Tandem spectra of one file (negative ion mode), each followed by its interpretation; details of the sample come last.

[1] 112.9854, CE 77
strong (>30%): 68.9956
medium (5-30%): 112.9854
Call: [M-H]- of C2HF3O2; best candidate, uncertain: Trifluoroacetic acid, O=C(O)C(F)(F)F. Class: Carboxylic acids and derivatives. Confidence 0.60. Retention 28.0 min.
Candidates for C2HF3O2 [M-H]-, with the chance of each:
  Trifluoroacetic acid, O=C(O)C(F)(F)F (60%)
  2,2-difluoro-2-hydroxyacetyl fluoride, O=C(F)C(O)(F)F (7%)
  difluoromethyl carbonofluoridate, O=C(F)OC(F)F (5%)
  other (28%)
Peak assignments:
  m/z 68.9956 CF3-
  m/z 112.9854 C2F3O2- precursor

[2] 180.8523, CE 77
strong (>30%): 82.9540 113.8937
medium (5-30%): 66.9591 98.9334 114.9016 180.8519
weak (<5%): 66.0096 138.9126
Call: Reads as inorganic or metal-containing ion. Confidence 0.80. Retention 28.0 min.

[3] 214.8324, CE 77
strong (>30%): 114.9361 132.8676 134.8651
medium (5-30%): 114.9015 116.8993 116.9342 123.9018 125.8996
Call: Reads as inorganic or metal-containing ion. Confidence 0.80. The spectrum may be mixed. Retention 28.1 min.

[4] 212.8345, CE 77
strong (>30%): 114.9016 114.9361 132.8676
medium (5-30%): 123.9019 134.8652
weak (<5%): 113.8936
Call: Reads as inorganic or metal-containing ion. Confidence 0.80. The spectrum may be mixed. Retention 28.1 min.

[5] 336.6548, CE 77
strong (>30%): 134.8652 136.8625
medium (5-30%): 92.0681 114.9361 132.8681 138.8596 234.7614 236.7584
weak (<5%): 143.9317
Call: Reads as inorganic or metal-containing ion. Confidence 0.80. Retention 28.1 min.

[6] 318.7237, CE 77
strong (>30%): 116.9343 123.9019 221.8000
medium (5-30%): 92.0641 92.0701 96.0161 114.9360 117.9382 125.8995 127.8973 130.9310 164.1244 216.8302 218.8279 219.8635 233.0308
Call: Reads as inorganic or metal-containing ion. Confidence 0.80. Retention 28.1 min.

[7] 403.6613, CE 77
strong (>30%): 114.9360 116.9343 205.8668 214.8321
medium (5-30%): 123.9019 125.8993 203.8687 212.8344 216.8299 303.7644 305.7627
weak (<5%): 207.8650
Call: Reads as inorganic or metal-containing ion. Confidence 0.80. Retention 28.1 min.

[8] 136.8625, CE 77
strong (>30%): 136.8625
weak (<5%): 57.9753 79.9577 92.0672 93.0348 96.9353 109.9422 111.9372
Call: Reads as inorganic or metal-containing ion. Confidence 0.80. Retention 28.1 min.

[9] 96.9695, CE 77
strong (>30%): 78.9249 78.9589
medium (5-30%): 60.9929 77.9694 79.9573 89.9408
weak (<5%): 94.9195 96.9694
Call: Reads as inorganic or metal-containing ion. Confidence 0.80. The spectrum may be mixed. Retention 28.1 min.

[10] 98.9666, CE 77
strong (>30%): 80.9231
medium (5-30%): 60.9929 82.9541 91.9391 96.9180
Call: Reads as inorganic or metal-containing ion. Confidence 0.80. The spectrum may be mixed. Retention 28.1 min.

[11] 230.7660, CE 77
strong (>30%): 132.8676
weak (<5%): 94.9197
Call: Reads as inorganic or metal-containing ion. Confidence 0.80. Retention 28.1 min.

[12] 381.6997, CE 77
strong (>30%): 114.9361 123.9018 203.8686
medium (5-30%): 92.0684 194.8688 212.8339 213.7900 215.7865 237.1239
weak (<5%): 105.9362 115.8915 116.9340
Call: Reads as inorganic or metal-containing ion. Confidence 0.80. Retention 28.1 min.

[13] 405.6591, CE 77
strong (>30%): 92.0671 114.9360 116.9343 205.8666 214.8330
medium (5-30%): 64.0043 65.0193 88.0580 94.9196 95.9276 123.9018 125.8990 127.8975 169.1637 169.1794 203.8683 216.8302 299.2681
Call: Reads as inorganic or metal-containing ion. Confidence 0.80. Retention 28.1 min.

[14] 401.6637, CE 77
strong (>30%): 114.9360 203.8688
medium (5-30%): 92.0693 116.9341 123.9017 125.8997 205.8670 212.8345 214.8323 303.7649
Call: Reads as inorganic or metal-containing ion. Confidence 0.80. Retention 28.1 min.

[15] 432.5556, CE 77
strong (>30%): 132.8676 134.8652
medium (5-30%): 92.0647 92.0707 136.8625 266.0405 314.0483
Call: Reads as inorganic or metal-containing ion. Confidence 0.80. Retention 28.2 min.

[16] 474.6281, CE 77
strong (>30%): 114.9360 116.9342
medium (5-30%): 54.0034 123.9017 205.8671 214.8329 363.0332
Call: Reads as inorganic or metal-containing ion. Confidence 0.80. Retention 28.2 min.

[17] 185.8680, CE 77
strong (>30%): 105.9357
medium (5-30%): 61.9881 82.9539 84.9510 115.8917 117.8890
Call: Reads as inorganic or metal-containing ion. Confidence 0.80. Retention 28.2 min.

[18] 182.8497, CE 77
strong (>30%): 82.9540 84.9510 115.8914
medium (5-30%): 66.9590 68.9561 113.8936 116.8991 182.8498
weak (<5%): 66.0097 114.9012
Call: Reads as inorganic or metal-containing ion. Confidence 0.65. Retention 28.2 min.

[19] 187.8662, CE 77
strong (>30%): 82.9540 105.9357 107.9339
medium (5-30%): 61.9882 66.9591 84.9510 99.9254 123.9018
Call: Reads as inorganic or metal-containing ion. Confidence 0.80. Retention 28.2 min.

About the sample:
Instrument: Thermo Q Exactive Orbitrap
Run type: pooled QC
Method: MS/MS negative mode
Sample metadata: material: Cultured cells; chromatography: HILIC; SeQuant ZIC-pHILIC (150 x 4.2 mm, 5 um)
Project: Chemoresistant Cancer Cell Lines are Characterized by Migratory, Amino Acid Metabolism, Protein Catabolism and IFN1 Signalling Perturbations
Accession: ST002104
